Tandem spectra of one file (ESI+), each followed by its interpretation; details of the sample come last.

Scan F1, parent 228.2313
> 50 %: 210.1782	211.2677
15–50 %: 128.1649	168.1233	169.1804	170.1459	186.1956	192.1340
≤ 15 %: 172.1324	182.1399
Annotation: Tentative composition C14H30NO+. This scan alone may not settle the call. Much of the strong signal is not assigned to this ion. tR 17.2 min.

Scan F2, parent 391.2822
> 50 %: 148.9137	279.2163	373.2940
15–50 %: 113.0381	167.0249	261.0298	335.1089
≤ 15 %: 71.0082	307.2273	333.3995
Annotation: Tentative composition C24H39O4+. Much of the strong signal is not assigned to this ion. tR 17.3 min.

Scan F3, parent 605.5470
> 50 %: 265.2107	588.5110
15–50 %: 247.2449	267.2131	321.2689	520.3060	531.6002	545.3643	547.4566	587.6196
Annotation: Ion formula C39H73O4+; adduct and structure open. This scan alone may not settle the call. tR 17.3 min.

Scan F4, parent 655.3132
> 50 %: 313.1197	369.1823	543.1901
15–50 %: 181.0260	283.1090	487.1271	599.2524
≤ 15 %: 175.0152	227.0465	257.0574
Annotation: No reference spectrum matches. Tentative formulas, best first: C40H44N2NaO5+, score 0.18. Mass differences fit C4H8 to 599.2524. tR 17.4 min.

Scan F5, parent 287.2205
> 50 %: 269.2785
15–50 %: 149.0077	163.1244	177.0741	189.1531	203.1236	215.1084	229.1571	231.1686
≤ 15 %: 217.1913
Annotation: Tentative composition C16H31O4+. This scan alone may not settle the call. Much of the strong signal is not assigned to this ion. tR 17.5 min.

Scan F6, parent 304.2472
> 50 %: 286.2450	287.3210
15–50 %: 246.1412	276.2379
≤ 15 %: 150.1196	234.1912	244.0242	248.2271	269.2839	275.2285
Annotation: Tentative composition C16H34NO4+. This scan alone may not settle the call. Much of the strong signal is not assigned to this ion. tR 17.5 min.

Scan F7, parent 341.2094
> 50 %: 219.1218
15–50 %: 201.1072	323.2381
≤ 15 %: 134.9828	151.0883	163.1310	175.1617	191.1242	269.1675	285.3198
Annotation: Ion formula C22H29O3+; adduct and structure open. This scan alone may not settle the call. Much of the strong signal is not assigned to this ion. tR 17.6 min.

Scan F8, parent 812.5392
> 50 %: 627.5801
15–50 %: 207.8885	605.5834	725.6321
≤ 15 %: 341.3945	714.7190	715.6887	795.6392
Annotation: Tentative composition C44H79NO10P+. This scan alone may not settle the call. tR 17.7 min.

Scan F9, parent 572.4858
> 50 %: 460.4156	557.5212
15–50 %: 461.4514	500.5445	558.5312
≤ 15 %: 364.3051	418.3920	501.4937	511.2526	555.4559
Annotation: Tentative composition C33H66NO6+. tR 17.8 min.

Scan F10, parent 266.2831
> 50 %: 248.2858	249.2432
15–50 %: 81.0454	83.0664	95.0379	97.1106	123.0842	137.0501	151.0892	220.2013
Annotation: Tentative composition C18H36N+. Much of the strong signal is not assigned to this ion. tR 17.8 min.

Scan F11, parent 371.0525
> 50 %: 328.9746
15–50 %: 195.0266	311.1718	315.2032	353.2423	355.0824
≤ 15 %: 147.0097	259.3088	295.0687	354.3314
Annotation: Likely metal adduct ion. This scan alone may not settle the call. tR 17.9 min.

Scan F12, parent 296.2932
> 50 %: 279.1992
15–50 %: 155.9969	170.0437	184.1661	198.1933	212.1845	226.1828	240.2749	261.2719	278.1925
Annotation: Ion formula C19H38NO+; adduct and structure open. This scan alone may not settle the call. Much of the strong signal is not assigned to this ion. tR 17.9 min.

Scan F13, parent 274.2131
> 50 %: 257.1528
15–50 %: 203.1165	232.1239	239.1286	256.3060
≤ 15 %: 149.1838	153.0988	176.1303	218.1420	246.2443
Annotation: Ion formula C16H29NNaO+; adduct and structure open. Another ion of the same compound would help confirm this. Much of the strong signal is not assigned to this ion. tR 17.9 min.

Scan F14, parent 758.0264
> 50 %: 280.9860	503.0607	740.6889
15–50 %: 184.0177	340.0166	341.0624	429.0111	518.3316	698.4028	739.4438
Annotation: Likely siloxane background ion. This scan alone may not settle the call. tR 18.0 min.

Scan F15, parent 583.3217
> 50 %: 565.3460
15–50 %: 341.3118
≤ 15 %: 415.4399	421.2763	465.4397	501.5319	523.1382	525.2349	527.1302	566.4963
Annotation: Tentative composition C27H52O11P+. Much of the strong signal is not assigned to this ion. tR 18.0 min.

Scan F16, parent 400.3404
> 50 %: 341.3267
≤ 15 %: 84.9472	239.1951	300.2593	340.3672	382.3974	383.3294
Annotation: Tentative composition C23H46NO4+. This scan alone may not settle the call. tR 18.2 min.

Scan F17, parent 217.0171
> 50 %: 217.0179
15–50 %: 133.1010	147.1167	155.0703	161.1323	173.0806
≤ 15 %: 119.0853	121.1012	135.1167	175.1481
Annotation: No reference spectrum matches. Formula: undetermined. tR 18.2 min.

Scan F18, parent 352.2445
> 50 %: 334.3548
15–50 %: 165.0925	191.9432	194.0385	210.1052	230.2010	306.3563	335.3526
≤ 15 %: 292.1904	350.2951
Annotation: Tentative composition C18H35NNaO4+. This scan alone may not settle the call. Much of the strong signal is not assigned to this ion. tR 18.2 min.

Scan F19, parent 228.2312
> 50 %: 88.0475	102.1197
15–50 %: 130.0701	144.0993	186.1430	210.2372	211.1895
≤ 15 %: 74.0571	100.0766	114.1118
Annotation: Tentative composition C14H30NO+. This scan alone may not settle the call. Much of the strong signal is not assigned to this ion. tR 18.2 min.

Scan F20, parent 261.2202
> 50 %: 243.2098 [C18H27+]
15–50 %: 149.0866	163.0950
≤ 15 %: 121.0341	135.0495	147.0582	161.0891	173.0988	177.1052	187.1135
Annotation: Tentative composition C18H29O+. tR 18.2 min.

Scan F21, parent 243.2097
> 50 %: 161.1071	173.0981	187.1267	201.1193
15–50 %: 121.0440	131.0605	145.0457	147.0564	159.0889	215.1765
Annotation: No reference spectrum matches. Formula: undetermined. tR 18.3 min.

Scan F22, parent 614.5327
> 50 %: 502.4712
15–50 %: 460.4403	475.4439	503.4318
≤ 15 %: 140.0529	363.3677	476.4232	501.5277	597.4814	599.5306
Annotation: Likely inorganic or metal-containing ion. This scan alone may not settle the call. tR 18.5 min.

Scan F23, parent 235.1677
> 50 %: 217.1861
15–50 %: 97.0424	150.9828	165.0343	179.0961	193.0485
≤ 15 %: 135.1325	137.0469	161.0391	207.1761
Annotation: Ion formula C15H23O2+; adduct and structure open. This scan alone may not settle the call. Much of the strong signal is not assigned to this ion. tR 18.7 min.

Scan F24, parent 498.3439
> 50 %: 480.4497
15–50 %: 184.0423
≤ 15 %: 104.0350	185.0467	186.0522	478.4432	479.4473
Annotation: Tentative composition C24H51NO7P+. The selected precursor is its M+2 isotope peak. tR 18.8 min.

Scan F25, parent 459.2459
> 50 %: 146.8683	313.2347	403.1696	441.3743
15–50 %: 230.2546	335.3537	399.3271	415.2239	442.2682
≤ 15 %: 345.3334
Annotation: Tentative composition C21H41NaO7P+. This scan alone may not settle the call. tR 18.9 min.

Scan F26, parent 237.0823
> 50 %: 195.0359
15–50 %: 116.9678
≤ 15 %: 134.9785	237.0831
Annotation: Reads as calcium adduct ion (CaC8H21O3S+). tR 18.9 min.

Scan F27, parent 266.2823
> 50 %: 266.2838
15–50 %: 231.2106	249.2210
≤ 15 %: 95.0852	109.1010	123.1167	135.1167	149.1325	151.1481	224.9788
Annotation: Tentative composition C18H36N+. This scan alone may not settle the call. tR 18.9 min.

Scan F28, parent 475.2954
> 50 %: 419.2691 [C25H40O3P+]
15–50 %: 363.2785
≤ 15 %: 321.3140 [C22H41O+]	376.2863	403.4681	457.4646	460.4232
Annotation: Tentatively bis(2,4-ditert-butylphenyl) hydrogen phosphate, CC(C)(C)c1ccc(OP(=O)(O)Oc2ccc(C(C)(C)C)cc2C(C)(C)C)c(C(C)(C)C)c1 (C28H43O4P, [M+H]+). Class: Organic phosphoric acids and derivatives. This scan alone may not settle the call. tR 19.0 min.
Possible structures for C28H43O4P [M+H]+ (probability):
- bis(2,4-ditert-butylphenyl) hydrogen phosphate, CC(C)(C)c1ccc(OP(=O)(O)Oc2ccc(C(C)(C)C)cc2C(C)(C)C)c(C(C)(C)C)c1 0.52
- none of these 0.48

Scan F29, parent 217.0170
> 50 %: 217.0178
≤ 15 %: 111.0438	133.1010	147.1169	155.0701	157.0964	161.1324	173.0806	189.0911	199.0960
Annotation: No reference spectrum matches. Formula: undetermined. Fragments with one fitting formula: 111.0438 C6H7O2+. tR 19.2 min.

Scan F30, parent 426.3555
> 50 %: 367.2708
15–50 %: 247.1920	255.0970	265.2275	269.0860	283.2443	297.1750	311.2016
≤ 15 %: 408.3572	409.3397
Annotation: Tentative composition C25H48NO4+. tR 19.2 min.

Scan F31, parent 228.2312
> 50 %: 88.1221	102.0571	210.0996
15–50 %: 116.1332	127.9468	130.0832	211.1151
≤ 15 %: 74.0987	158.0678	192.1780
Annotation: Tentative composition C14H30NO+. This scan alone may not settle the call. Much of the strong signal is not assigned to this ion. tR 19.3 min.

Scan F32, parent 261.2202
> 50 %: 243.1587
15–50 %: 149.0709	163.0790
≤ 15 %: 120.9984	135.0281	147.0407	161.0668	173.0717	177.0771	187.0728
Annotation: Tentative composition C18H29O+. This scan alone may not settle the call. Much of the strong signal is not assigned to this ion. tR 19.3 min.

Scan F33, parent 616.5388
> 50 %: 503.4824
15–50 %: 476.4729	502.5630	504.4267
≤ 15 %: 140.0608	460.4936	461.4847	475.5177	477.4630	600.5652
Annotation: Likely inorganic or metal-containing ion. This scan alone may not settle the call. tR 19.3 min.

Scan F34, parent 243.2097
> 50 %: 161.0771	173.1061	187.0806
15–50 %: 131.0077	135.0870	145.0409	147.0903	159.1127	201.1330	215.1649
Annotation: Ion formula C18H27+; adduct and structure open. This scan alone may not settle the call. Much of the strong signal is not assigned to this ion. tR 19.3 min.

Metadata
Sample origin: Homo sapiens
Instrument: LTQ Orbitrap Velos
Method: lipidomics, positive mode
Time: 18 hours
Material: Calu-3 2B4 cells
Treatment: mock infection
Title: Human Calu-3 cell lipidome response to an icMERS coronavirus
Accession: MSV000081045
